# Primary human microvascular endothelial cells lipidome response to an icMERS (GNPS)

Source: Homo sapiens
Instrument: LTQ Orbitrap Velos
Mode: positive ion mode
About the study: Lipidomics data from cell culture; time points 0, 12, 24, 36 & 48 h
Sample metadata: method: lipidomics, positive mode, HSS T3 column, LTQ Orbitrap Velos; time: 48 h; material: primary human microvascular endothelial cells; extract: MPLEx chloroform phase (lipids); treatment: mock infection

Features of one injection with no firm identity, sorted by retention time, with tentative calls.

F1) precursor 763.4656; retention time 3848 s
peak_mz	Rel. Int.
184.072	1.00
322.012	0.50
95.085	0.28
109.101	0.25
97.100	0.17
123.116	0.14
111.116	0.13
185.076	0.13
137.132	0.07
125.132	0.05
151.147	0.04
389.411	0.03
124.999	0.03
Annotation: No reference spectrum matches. No formula scored well. Fragments with one fitting formula: 137.132 C10H17+, 123.116 C9H15+, 111.116 C8H15+, 109.101 C8H13+, 97.100 C7H13+, 95.085 C7H11+.

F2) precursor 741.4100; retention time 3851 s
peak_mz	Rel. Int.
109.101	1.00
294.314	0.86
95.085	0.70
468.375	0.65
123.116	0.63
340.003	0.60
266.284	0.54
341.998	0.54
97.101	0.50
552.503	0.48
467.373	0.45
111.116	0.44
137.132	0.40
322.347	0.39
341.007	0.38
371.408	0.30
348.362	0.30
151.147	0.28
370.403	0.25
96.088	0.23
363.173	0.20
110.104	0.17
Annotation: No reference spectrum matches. No formula scored well. Fragments with one fitting formula: 151.147 C11H19+, 137.132 C10H17+, 123.116 C9H15+, 111.116 C8H15+, 109.101 C8H13+, 97.101 C7H13+, 95.085 C7H11+.

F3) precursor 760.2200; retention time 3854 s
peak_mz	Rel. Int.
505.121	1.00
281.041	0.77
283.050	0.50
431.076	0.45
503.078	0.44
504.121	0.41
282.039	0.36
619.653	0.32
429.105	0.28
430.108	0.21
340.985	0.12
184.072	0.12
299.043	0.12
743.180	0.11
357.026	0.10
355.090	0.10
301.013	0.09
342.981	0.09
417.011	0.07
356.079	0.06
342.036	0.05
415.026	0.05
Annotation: Likely siloxane background ion. This scan alone may not settle the call.

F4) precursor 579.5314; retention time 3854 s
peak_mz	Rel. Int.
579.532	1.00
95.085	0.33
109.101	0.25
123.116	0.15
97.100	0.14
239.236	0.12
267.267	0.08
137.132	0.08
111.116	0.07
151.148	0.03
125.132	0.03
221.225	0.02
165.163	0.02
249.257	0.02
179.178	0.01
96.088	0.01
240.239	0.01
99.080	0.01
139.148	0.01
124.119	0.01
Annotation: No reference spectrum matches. No formula scored well. Fragments with one fitting formula: 165.163 C12H21+, 151.148 C11H19+, 137.132 C10H17+, 125.132 C9H17+, 123.116 C9H15+, 111.116 C8H15+, 109.101 C8H13+, 97.100 C7H13+, 95.085 C7H11+.

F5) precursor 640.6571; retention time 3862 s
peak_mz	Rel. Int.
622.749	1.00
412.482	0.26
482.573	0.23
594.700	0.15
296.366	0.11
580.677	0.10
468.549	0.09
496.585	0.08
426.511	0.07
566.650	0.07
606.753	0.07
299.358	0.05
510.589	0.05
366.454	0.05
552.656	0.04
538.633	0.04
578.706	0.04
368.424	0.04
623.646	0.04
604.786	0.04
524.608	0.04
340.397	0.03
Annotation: Likely inorganic or metal-containing ion.

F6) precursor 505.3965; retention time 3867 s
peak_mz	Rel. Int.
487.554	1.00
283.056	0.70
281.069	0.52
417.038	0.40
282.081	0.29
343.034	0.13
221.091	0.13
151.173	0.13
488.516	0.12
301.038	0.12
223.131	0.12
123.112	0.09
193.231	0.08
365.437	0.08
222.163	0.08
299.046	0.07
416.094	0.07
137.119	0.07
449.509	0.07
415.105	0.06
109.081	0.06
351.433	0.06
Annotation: Likely siloxane background ion. This scan alone may not settle the call.

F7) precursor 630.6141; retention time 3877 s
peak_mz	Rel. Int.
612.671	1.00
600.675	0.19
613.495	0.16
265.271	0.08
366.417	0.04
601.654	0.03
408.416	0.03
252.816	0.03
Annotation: Likely inorganic or metal-containing ion.

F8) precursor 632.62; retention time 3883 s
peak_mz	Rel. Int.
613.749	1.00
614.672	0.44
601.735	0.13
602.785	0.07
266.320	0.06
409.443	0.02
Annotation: Likely inorganic or metal-containing ion.

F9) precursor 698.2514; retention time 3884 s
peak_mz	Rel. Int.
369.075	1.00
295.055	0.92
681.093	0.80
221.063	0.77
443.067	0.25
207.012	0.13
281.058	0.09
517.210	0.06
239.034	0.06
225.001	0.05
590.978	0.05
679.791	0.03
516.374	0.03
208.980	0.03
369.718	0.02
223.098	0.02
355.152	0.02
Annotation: Likely siloxane background ion. This scan alone may not settle the call.

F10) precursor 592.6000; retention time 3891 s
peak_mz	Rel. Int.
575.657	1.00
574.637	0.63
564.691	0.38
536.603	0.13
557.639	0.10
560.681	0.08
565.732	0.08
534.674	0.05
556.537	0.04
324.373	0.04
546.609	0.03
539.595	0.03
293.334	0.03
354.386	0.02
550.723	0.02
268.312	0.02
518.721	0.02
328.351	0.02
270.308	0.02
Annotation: Likely inorganic or metal-containing ion.

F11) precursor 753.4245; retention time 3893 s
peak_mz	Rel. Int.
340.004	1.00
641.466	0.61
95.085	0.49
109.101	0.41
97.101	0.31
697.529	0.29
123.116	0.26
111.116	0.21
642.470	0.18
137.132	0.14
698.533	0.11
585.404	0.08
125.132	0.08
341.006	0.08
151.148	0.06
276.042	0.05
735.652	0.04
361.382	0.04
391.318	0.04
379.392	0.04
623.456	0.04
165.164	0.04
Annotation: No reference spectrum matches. No formula scored well. Fragments with one fitting formula: 151.148 C11H19+, 137.132 C10H17+, 125.132 C9H17+, 123.116 C9H15+, 111.116 C8H15+, 109.101 C8H13+, 97.101 C7H13+, 95.085 C7H11+.

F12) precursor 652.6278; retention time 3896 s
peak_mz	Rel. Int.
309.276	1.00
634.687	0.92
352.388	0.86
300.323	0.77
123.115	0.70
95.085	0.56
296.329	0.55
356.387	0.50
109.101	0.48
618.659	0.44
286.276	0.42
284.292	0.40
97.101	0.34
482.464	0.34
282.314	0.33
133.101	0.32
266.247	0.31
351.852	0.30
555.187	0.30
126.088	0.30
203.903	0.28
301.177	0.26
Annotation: Likely inorganic or metal-containing ion. This scan alone may not settle the call.

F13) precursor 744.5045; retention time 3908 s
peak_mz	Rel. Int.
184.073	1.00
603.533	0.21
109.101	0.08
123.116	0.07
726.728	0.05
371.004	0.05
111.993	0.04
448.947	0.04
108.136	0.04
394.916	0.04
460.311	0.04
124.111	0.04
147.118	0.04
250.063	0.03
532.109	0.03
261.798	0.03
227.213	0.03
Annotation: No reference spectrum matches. No formula scored well. Fragments with one fitting formula: 123.116 C9H15+, 109.101 C8H13+.

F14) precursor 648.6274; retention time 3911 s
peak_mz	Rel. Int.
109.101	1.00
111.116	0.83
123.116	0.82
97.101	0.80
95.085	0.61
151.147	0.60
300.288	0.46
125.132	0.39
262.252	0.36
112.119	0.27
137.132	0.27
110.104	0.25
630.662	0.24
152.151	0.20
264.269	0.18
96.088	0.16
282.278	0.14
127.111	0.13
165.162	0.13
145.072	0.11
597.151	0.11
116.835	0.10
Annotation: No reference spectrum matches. No formula scored well. Fragments with one fitting formula: 165.162 C12H21+, 151.147 C11H19+, 137.132 C10H17+, 127.111 C8H15O+, 125.132 C9H17+, 123.116 C9H15+, 111.116 C8H15+, 109.101 C8H13+, 97.101 C7H13+, 95.085 C7H11+.

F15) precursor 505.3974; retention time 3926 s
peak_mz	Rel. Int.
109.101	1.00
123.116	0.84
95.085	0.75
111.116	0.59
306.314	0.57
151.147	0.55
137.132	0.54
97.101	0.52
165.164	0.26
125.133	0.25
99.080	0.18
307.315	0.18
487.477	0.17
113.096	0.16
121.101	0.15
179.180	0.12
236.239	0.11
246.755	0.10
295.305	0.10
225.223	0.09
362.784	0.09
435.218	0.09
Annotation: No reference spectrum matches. No formula scored well. Fragments with one fitting formula: 165.164 C12H21+, 151.147 C11H19+, 137.132 C10H17+, 125.133 C9H17+, 123.116 C9H15+, 121.101 C9H13+, 113.096 C7H13O+, 111.116 C8H15+, 109.101 C8H13+, 97.101 C7H13+, 95.085 C7H11+.
